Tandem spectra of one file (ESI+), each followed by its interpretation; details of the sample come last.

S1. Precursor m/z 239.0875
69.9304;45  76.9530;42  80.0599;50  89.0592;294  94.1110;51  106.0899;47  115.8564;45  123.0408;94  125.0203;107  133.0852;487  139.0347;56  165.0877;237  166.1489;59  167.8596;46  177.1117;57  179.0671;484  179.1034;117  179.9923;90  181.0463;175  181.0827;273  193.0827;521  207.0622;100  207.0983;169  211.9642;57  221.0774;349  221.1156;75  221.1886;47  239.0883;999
Neutral losses: H2O to 221.0774, CH2O2 to 193.0827, C2H4O2 to 179.0671, C2H2O3 to 165.0877. By mass alone: 89.0592 C4H9O2+. Often a marker: 89.0592 (polyethylene glycol unit); isomers are possible.

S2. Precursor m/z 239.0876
89.0593;221[C4H9O2+]  90.9597;43  123.0408;81[C5H8NaO2+]  123.0790;49  123.8429;49  125.0204;107[C4H6NaO3+]  133.0852;415[C6H13O3+]  137.0568;50[C6H10NaO2+]  165.0515;40[C7H10NaO3+ loss of C3H6O2]  165.0877;266[C8H14NaO2+ loss of C2H2O3]  177.1114;103  179.0670;430[C8H12NaO3+ loss of C2H4O2]  179.1030;74  179.9928;108  181.0466;157[C7H10NaO4+ loss of C3H6O]  181.0827;294[C8H14NaO3+ loss of C2H2O2]  189.1465;40  193.0827;492[C9H14NaO3+ loss of CH2O2]  194.9748;45  198.8953;68  201.2003;58  207.0618;93[C9H12NaO4+ loss of CH4O]  207.0988;176  211.9661;53  221.0778;299[C10H14NaO4+ loss of H2O]  221.1156;89  221.1913;46  239.0884;999[C10H16NaO5+ (precursor)]
Best ion formula, uncertain: C10H16NaO5+. The call may need more than this one scan.

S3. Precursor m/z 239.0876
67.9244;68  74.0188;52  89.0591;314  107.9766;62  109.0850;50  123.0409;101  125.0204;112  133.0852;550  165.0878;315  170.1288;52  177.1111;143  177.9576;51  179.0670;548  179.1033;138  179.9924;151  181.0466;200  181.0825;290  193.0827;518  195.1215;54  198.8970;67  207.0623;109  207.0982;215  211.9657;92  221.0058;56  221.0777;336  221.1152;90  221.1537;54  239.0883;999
Neutral losses: H2O to 221.0777, CH2O2 to 193.0827, C2H4O2 to 179.0670, C2H2O3 to 165.0878. By mass alone: 89.0591 C4H9O2+. Often a marker: 89.0591 (polyethylene glycol unit); isomers are possible.

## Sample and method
Acquired on: LTQ Orbitrap
Run type: standard
Extract: 75% methanol with 0.1% formic acid
Material: polyphenol standard compound
Title: MSn study of polyphenol standards
MassIVE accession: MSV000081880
